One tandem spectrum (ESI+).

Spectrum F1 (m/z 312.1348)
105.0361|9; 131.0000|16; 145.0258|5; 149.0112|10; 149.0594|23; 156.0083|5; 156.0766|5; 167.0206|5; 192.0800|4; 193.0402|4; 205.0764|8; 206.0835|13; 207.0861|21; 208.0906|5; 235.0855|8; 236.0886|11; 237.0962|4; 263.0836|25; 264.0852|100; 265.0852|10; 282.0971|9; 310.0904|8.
The ion is C17H18N3O3+. A better scan would help confirm this. Some main peaks are unassigned, so the spectrum may be mixed. RT 273 s.

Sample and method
Source given for the study: food metagenome
Instrument: maXis
Extract: ethanol
Material: food and beverage
Method: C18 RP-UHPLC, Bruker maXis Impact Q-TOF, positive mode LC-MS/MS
Project: Global Foodomics dataset 3500
